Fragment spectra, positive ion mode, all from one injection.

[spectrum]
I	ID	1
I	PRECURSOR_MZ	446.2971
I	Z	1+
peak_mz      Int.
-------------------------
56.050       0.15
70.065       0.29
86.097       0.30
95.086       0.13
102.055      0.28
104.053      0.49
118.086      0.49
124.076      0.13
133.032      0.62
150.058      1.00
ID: By mass alone: 124.076 C7H10NO+, 118.086 C5H12NO2+, 102.055 C4H8NO2+, 95.086 C7H11+, 86.097 C5H12N+, 70.065 C4H8N+, 56.050 C3H6N+. tR 3.3 min.

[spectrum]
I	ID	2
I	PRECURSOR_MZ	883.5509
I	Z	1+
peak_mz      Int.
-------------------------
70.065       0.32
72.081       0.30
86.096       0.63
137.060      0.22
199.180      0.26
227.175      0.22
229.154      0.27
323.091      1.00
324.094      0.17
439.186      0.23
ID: By mass alone: 86.096 C5H12N+, 72.081 C4H10N+, 70.065 C4H8N+. tR 3.3 min.

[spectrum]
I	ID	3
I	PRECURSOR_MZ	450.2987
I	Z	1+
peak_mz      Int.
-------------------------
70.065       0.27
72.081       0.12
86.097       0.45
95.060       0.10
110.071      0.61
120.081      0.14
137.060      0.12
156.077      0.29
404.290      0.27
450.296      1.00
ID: Best ion formula, uncertain: C24H40N3O5+. Confidence 0.58. tR 3.3 min.
Fragment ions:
- 450.296 C24H40N3O5+ precursor
- 404.290 C23H38N3O3+ (loss of CH2O2)
- 156.077 C6H10N3O2+
- 137.060 C8H9O2+
- 110.071 C5H8N3+
- 95.060 C5H7N2+
- 86.097 C5H12N+
- 72.081 C4H10N+
- 70.065 C4H8N+

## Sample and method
Organism or sample type: Mus musculus
Instrument: Q Exactive
Study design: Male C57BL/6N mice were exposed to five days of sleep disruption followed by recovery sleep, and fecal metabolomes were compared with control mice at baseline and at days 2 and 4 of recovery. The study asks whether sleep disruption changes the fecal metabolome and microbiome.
Method: C18 UHPLC, Q Exactive, positive mode
Material: feces
Strain: C57BL/6N
Dataset: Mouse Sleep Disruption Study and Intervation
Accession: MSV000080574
